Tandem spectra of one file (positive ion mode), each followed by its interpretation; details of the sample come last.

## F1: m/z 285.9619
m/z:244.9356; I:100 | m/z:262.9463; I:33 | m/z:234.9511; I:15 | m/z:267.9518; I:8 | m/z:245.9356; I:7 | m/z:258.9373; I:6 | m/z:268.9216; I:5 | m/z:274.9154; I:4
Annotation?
Likely inorganic or metal-containing ion. Confidence 0.80. Retention 1.9 min.

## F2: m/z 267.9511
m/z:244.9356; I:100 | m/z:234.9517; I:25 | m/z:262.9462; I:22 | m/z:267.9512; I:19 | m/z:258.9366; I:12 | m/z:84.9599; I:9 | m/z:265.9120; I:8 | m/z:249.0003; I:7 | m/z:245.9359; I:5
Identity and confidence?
Likely inorganic or metal-containing ion. Confidence 0.80. Retention 1.8 min.

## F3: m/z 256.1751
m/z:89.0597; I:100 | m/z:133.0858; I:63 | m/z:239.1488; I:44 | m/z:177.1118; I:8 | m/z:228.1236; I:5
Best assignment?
[M+NH4]+ of C10H22O6; probably pentaethylene glycol, OCCOCCOCCOCCOCCO or a near isomer. Class: Organooxygen compounds. Confidence 0.75. Retention 2.5 min.
Peak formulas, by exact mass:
  89.0597 = C4H9O2+ (C6H17NO4 lost)
  133.0858 = C6H13O3+ (C4H13NO3 lost)
  177.1118 = C8H17O4+ (C2H9NO2 lost)
  239.1488 = C10H23O6+ (NH3 lost)
Ranked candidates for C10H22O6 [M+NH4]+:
  pentaethylene glycol, OCCOCCOCCOCCOCCO: 45%
  not listed: 55%

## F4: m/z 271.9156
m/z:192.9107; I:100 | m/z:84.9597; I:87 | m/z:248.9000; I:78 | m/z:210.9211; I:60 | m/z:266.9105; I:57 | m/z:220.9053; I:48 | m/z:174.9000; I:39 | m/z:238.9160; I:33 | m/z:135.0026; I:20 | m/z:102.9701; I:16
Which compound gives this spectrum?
Likely inorganic or metal-containing ion. Confidence 0.80. Retention 2.1 min.

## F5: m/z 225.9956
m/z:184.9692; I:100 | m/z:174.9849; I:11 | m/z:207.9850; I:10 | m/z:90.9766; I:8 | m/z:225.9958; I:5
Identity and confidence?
Likely inorganic or metal-containing ion. Confidence 0.80. Retention 1.9 min.

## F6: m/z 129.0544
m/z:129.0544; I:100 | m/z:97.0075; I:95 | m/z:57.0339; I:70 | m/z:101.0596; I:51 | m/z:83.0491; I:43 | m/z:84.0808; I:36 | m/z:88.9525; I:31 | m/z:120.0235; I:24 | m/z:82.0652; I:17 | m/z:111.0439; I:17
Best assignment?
Losses from the precursor: H2O to 111.0439, CO to 101.0596, CH2O2 to 83.0491. Small ions: 111.0439 C6H7O2+, 101.0596 C5H9O2+, 83.0491 C5H7O+, 57.0339 C3H5O+. Formula: undetermined. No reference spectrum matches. Retention 2.0 min.

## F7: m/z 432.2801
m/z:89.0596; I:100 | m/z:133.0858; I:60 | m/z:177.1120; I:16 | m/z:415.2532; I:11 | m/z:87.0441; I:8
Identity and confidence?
[M+NH4]+ of C18H38O10, probably Nonaethylene glycol, OCCOCCOCCOCCOCCOCCOCCOCCOCCO. Class: Organooxygen compounds. Confidence 0.88. Retention 2.3 min.
Peak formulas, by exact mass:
  87.0441 = C4H7O2+
  89.0596 = C4H9O2+ (*CCOCCO)
  133.0858 = C6H13O3+ (*CCOCCOCCO)
  177.1120 = C8H17O4+ (*CCOCCOCCOCCO)
  415.2532 = C18H39O10+ (NH3 lost)
Ranked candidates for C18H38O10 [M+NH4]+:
  Nonaethylene glycol, OCCOCCOCCOCCOCCOCCOCCOCCOCCO: 88%
  not listed: 12%

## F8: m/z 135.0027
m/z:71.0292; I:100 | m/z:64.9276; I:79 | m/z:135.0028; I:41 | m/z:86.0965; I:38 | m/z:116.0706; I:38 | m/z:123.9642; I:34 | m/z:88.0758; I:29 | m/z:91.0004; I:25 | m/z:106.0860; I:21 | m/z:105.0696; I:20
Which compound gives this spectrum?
Formula: undetermined. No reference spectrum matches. Retention 2.4 min.

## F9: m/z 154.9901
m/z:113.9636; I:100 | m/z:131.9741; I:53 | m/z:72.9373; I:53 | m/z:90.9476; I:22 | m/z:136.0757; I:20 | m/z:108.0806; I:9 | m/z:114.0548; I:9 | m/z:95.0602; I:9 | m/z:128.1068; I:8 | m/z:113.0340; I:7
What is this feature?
Likely inorganic or metal-containing ion. Confidence 0.80. Retention 2.5 min.

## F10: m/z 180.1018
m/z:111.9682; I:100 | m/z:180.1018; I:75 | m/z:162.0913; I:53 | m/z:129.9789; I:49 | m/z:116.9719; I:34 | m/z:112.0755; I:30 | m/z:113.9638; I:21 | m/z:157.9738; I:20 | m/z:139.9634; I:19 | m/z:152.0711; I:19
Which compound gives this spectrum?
Likely formula C10H13NO2 ([M+H]+, ion C10H14NO2+). Retention 2.5 min.

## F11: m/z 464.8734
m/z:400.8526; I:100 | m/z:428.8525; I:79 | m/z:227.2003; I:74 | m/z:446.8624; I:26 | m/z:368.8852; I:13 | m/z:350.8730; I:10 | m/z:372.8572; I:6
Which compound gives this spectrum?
Likely inorganic or metal-containing ion. Confidence 0.80. Retention 1.9 min.

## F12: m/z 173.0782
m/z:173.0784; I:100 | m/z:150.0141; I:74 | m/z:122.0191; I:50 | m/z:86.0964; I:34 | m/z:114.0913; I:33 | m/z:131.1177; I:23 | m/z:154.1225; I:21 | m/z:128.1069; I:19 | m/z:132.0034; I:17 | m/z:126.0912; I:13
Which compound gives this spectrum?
Formula: undetermined. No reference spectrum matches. Retention 2.1 min.

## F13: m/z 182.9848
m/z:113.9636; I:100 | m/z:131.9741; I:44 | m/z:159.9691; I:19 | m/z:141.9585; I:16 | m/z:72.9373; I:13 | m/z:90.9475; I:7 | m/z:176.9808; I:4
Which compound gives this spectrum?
Likely inorganic or metal-containing ion. Confidence 0.80. Retention 2.0 min.

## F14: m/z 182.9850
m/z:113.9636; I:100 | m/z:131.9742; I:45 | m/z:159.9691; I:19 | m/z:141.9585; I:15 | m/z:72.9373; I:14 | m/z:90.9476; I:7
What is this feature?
Likely inorganic or metal-containing ion. Confidence 0.80. Retention 2.5 min.

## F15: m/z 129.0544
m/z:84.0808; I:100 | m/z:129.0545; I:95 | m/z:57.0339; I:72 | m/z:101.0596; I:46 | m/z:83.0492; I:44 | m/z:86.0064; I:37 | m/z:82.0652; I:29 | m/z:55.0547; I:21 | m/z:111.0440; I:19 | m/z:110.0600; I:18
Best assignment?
Losses from the precursor: H2O to 111.0440, CO to 101.0596, CH2O2 to 83.0492, C2H2O3 to 55.0547. Small ions: 111.0440 C6H7O2+, 101.0596 C5H9O2+, 83.0492 C5H7O+, 57.0339 C3H5O+, 55.0547 C4H7+. Formula: undetermined. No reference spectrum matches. Retention 2.3 min.

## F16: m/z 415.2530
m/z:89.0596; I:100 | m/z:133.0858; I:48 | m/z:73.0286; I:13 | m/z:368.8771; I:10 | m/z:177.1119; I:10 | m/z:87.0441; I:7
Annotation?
[M+H]+ of C18H38O10; probably Nonaethylene glycol, OCCOCCOCCOCCOCCOCCOCCOCCOCCO or a near isomer. Confidence 0.79. Retention 2.1 min.
Peak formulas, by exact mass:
  73.0286 = C3H5O2+
  87.0441 = C4H7O2+
  89.0596 = C4H9O2+
  133.0858 = C6H13O3+
  177.1119 = C8H17O4+
Ranked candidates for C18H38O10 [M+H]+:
  Nonaethylene glycol, OCCOCCOCCOCCOCCOCCOCCOCCOCCO: 43%
  not listed: 57%

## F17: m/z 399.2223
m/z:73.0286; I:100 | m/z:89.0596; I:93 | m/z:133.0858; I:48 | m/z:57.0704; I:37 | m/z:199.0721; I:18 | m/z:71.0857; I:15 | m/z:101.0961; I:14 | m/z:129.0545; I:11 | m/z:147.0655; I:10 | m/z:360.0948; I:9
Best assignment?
Tentative composition C17H35O10+. Confidence 0.63. Retention 2.4 min.
Peak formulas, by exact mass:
  57.0704 = C4H9+
  71.0857 = C5H11+
  73.0286 = C3H5O2+
  89.0596 = C4H9O2+
  101.0961 = C6H13O+
  129.0545 = C6H9O3+
  133.0858 = C6H13O3+
  147.0655 = C6H11O4+
Ranked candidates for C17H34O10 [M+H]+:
  O=C(O)CCOCCOCCOCCOCCOCCOCCOCCO: 36%
  not listed: 64%

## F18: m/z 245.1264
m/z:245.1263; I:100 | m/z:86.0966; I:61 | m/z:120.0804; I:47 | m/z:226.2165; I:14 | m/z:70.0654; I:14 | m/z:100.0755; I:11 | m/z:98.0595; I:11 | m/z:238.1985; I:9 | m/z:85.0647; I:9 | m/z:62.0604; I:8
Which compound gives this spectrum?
Small ions: 120.0804 C8H10N+, 100.0755 C5H10NO+, 86.0966 C5H12N+, 85.0647 C5H9O+, 70.0654 C4H8N+, 62.0604 C2H8NO+. Often a marker: 120.0804 (phenylalanine immonium), 86.0966 (leucine or isoleucine immonium), 70.0654 (proline immonium); isomers are possible. Formula: undetermined. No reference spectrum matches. Retention 2.3 min.

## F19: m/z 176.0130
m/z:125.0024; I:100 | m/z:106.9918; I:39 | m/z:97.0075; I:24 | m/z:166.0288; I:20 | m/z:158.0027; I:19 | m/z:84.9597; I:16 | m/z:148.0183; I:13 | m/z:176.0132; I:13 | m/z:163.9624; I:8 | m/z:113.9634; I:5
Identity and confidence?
Probably not a sample metabolite as such: calcium adduct ion, CaC6H6N3O+. Confidence 0.83. Retention 2.1 min.

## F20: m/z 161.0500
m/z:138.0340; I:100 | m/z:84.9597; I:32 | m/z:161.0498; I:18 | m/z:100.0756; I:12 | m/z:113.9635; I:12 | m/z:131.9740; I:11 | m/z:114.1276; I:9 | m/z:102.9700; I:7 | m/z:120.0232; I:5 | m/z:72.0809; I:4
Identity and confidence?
Small ions: 100.0756 C5H10NO+. Formula: undetermined. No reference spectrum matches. Retention 2.1 min.

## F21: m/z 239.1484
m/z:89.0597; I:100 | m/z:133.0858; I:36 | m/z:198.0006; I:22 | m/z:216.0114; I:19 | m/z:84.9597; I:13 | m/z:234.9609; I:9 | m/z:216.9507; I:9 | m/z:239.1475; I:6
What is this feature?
[M+H]+ of C10H22O6, probably pentaethylene glycol, OCCOCCOCCOCCOCCO. Class: Organooxygen compounds. A better scan would help confirm this. Confidence 0.81. Retention 2.0 min.
Peak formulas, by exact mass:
  89.0597 = C4H9O2+ (*CCOCCO)
  133.0858 = C6H13O3+ (*CCOCCOCCO)
  239.1475 = C10H23O6+ precursor
Ranked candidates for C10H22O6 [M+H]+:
  pentaethylene glycol, OCCOCCOCCOCCOCCO: 81%
  not listed: 19%

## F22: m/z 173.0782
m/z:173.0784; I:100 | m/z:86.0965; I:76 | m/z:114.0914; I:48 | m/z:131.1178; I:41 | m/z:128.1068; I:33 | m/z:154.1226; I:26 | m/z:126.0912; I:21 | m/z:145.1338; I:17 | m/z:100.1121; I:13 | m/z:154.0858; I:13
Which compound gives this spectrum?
Formula: undetermined. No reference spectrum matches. Retention 2.4 min.

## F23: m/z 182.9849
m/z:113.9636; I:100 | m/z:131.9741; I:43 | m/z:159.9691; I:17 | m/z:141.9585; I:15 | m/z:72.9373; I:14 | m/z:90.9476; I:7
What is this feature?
Likely inorganic or metal-containing ion. Confidence 0.80. Retention 2.2 min.

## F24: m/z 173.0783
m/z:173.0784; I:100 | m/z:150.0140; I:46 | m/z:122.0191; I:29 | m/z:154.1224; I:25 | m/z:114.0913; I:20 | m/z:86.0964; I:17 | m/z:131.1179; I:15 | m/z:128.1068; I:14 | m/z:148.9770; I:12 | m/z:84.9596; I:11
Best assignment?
Formula: undetermined. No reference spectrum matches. Retention 1.9 min.

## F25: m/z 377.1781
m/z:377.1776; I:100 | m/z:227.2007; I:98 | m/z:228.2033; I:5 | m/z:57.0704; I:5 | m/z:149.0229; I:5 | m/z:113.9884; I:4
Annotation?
Likely formula C15H30O9 ([M+Na]+, ion C15H30NaO9+). A better scan would help confirm this. Confidence 0.86. Retention 2.4 min.
Peak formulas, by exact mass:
  57.0704 = C4H9+
  149.0229 = C8H5O3+
  377.1776 = C15H30NaO9+ precursor
Ranked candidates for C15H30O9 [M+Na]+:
  O=C(O)CCOCCOCCOCCOCCOCCOCCO: 11%
  not listed: 89%

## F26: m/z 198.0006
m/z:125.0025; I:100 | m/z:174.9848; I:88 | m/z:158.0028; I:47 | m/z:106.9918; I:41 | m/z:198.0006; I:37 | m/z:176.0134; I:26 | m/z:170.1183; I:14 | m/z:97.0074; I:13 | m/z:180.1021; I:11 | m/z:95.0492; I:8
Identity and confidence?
Formula: undetermined. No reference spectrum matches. Retention 2.2 min.

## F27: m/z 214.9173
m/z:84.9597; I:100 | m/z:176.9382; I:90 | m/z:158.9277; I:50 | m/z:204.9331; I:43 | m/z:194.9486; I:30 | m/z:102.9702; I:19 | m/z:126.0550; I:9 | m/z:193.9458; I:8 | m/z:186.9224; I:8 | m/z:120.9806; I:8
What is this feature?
Likely inorganic or metal-containing ion. Confidence 0.80. Retention 1.9 min.

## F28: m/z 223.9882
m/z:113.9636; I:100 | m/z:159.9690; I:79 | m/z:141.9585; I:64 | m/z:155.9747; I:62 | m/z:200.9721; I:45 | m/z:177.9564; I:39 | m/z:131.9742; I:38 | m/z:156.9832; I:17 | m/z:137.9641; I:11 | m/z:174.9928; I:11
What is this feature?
Likely inorganic or metal-containing ion. Confidence 0.80. Retention 2.4 min.

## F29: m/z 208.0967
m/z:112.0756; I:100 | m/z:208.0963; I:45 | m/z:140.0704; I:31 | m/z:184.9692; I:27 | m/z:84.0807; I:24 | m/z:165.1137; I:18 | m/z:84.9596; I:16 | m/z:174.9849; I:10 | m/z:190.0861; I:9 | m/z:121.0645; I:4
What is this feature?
Tentatively 1-[2-(furan-2-yl)-2-oxoethyl]piperidin-2-one, O=C(CN1CCCCC1=O)c1ccco1 (C11H13NO3, [M+H]+). Confidence 0.52. Retention 2.6 min.
Peak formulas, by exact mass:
  84.0807 = C5H10N+ (C6H4O3 lost)
  112.0756 = C6H10NO+ (C5H4O2 lost)
  121.0645 = C8H9O+ (C3H5NO2 lost)
  140.0704 = C7H10NO2+ (C4H4O lost)
  190.0861 = C11H12NO2+ (H2O lost)
  208.0963 = C11H14NO3+ precursor
Ranked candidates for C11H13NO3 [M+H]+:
  1-[2-(furan-2-yl)-2-oxoethyl]piperidin-2-one, O=C(CN1CCCCC1=O)c1ccco1: 52%
  not listed: 48%

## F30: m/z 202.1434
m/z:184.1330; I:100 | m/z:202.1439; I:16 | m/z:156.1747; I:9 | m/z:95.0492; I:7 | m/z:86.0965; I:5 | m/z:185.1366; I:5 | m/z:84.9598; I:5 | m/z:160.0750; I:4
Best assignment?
Tentative composition C10H20NO3+. Confidence 0.88. Retention 2.1 min.
Peak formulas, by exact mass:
  86.0965 = C5H12N+ (C5H8O3 lost)
  95.0492 = C6H7O+ (C4H13NO2 lost)
  184.1330 = C10H18NO2+ (H2O lost)
  202.1439 = C10H20NO3+ precursor

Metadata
Acquired on: Q Exactive
Study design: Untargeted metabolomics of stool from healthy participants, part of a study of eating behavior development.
Method: C18 RP-UHPLC, Q Exactive, positive mode
Run type: blank
Data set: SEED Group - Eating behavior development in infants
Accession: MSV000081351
